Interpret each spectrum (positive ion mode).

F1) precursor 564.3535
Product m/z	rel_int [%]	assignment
337.2524	100	C24H33O+
135.0809	82	C9H11O+
209.1173	66	C12H17O3+
132.0659	57	C5H10NO3+
173.0961	55	C12H13O+
412.2843	54
468.3108	53	C29H42NO4+
319.2423	50
117.0551	48	C5H9O3+
191.1069	28	C12H15O2+
227.1430	27	C16H19O+
209.1336	22	C16H17+
469.3148	21
281.1752	17	C16H25O4+
Result: Ion formula probably C31H50NO8+. tR 8.4 min.

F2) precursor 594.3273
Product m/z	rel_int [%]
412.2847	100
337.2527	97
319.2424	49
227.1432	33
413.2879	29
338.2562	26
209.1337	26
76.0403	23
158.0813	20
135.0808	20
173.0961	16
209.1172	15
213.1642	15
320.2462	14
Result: Small ions: 135.0808 C9H11O+, 76.0403 C2H6NO2+. tR 8.4 min.

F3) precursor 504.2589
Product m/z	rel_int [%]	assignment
151.0392	100	C8H7O3+
336.1596	26	C18H24O6+•
185.1329	20	C14H17+
364.1546	19	C19H24O7+•
335.2369	18	C24H31O+
213.1279	17	C15H17O+
239.1071	16	C16H15O2+
353.2474	14	C24H33O2+
196.0607	14	C9H10NO4+
241.1225	13	C16H17O2+
211.1124	12	C15H15O+
337.2530	11	C24H33O+
170.0453	10	C7H8NO4+
235.0604	10	C12H11O5+
Result: Ion formula probably C27H38NO8+. tR 8.5 min.

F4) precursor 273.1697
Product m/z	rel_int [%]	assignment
101.0604	100	C5H9O2+
157.0862	94	C8H13O3+
139.0757	92	C8H11O2+
73.0658	75	C4H9O+
213.1278	63
111.0809	62	C7H11O+
241.1223	55
71.0866	51	C5H11+
101.0240	47	C4H5O3+
83.0864	26	C6H11+
228.1385	22
233.0811	19
121.1018	19	C9H13+
129.0187	19	C5H5O4+
Result: Ion formula probably C14H25O5+. This ion alone may not settle the call. tR 8.4 min.

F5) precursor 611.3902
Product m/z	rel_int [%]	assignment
412.2846	100	C23H40O6+•
337.2527	59
413.2878	31
319.2422	22	C24H31+
338.2560	17
227.1431	11	C16H19O+
209.1330	8	C16H17+
135.0807	7	C9H11O+
76.0403	7	C2H6NO2+
158.0814	7	C7H12NO3+
320.2458	6
173.0962	6	C12H13O+
129.0549	6	C6H9O3+
213.1640	5	C16H21+
Result: Likely formula C32H51NO9 ([M+NH4]+, ion C32H55N2O9+). Class: Steroids and steroid derivatives. tR 8.5 min.

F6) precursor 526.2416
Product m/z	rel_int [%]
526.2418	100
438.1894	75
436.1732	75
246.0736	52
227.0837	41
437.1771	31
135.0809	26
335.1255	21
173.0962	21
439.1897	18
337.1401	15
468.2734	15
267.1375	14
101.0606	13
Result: Small ions: 135.0809 C9H11O+, 101.0606 C5H9O2+. tR 8.4 min.

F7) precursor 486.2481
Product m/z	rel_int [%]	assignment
151.0392	100	C8H7O3+
227.0836	27
336.1600	17	C21H22NO3+
297.0762	14	C17H13O5+
239.1069	12	C16H15O2+
235.0599	12	C12H11O5+
211.1124	11	C15H15O+
185.1333	11	C14H17+
257.2266	11	C19H29+
318.1491	10
135.0809	9	C9H11O+
213.1274	8	C15H17O+
229.0806	7
101.0606	7	C5H9O2+
Result: Ion formula probably C27H36NO7+. tR 8.5 min.

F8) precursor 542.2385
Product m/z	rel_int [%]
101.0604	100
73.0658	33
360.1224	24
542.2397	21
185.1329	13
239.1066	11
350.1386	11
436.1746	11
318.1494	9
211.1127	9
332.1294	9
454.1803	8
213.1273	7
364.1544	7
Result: Small ions: 101.0604 C5H9O2+, 73.0658 C4H9O+. tR 8.4 min.

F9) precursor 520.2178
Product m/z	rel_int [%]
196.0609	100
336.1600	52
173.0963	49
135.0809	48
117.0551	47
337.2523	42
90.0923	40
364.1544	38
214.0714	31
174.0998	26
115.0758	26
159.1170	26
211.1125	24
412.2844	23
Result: Formula candidates: C26H34NO10+ (82% of fragment height). Under C26H34NO10+: assigned ions: 336.1600 C21H22NO3+, 214.0714 C9H12NO5+, 211.1125 C15H15O+, 196.0609 C9H10NO4+, 173.0963 C12H13O+, 159.1170 C12H15+, 135.0809 C9H11O+, 117.0551 C5H9O3+, 115.0758 C6H11O2+. tR 8.5 min.

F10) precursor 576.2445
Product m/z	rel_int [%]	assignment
211.1122	100	C15H15O+
213.1280	63	C15H17O+
135.0808	62	C9H11O+
185.1330	58	C14H17+
239.1068	56	C16H15O2+
173.0965	52	C12H13O+
470.2878	52
209.1171	50	C12H17O3+
336.1600	47	C21H22NO3+
318.1497	43	C21H20NO2+
101.0605	30	C5H9O2+
346.1430	29	C19H22O6+•
170.0453	27	C7H8NO4+
103.0397	27	C4H7O3+
Result: Likely formula C29H37NO11 ([M+H]+, ion C29H38NO11+). tR 8.4 min.

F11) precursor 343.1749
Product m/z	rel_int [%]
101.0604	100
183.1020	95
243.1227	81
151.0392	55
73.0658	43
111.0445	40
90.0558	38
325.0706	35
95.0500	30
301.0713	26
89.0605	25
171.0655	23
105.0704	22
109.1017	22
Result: Small ions: 111.0445 C6H7O2+, 109.1017 C8H13+, 105.0704 C8H9+, 101.0604 C5H9O2+, 95.0500 C6H7O+, 90.0558 C3H8NO2+, 89.0605 C4H9O2+, 73.0658 C4H9O+. Commonly read as 89.0605 (polyethylene glycol unit), though other structures fit. tR 8.4 min.

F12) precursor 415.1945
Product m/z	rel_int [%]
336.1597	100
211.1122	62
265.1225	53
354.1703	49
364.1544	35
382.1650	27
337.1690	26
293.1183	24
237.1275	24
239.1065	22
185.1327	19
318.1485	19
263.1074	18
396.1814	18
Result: Likely formula C23H27NO6 ([M+H]+, ion C23H28NO6+). The selected precursor is its M+1 isotope peak. tR 8.4 min.

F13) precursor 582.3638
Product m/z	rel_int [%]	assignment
337.2525	100
468.3108	71	C29H42NO4+
486.3212	52
412.2844	49	C23H40O6+•
132.0659	46	C5H10NO3+
209.1173	44	C12H17O3+
319.2421	40	C24H31+
135.0807	39	C9H11O+
173.0961	29	C12H13O+
117.0550	25	C5H9O3+
338.2561	24
469.3141	24
487.3247	18
281.1748	17	C16H25O4+
Result: Ion formula probably C31H52NO9+. This ion alone may not settle the call. tR 8.4 min.

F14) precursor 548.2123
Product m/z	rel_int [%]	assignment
135.0809	100	C9H11O+
318.1495	95	C21H20NO2+
211.1126	92	C15H15O+
319.1302	86
336.1600	83	C21H22NO3+
239.1066	79	C16H15O2+
185.1329	72	C14H17+
213.1277	68	C15H17O+
151.0392	65	C8H7O3+
173.0963	56	C12H13O+
364.1545	53	C22H22NO4+
265.1224	51	C18H17O2+
209.1173	44	C12H17O3+
346.1448	43
Result: Likely formula C27H33NO11 ([M+H]+, ion C27H34NO11+). tR 8.5 min.

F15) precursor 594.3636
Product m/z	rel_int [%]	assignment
412.2847	100	C26H38NO3+
337.2527	98	C24H33O+
319.2422	53	C24H31+
227.1432	32	C16H19O+
413.2881	31
209.1333	28	C16H17+
338.2562	26
76.0403	24	C2H6NO2+
158.0814	20	C7H12NO3+
213.1640	15	C16H21+
320.2459	14
129.0550	11	C6H9O3+
199.1486	10	C15H19+
159.1172	9	C12H15+
Result: Likely formula C32H51NO9 ([M+H]+, ion C32H52NO9+). tR 8.5 min.

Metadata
Organism or sample type: Fusarium fujikuroi
Mass spectrometer: Q Exactive
Medium: low-nitrogen ICI medium (6 mM NH4NO3)
Treatment: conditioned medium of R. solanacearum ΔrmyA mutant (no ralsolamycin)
Material: culture extract
Data set: Fusarium
Accession: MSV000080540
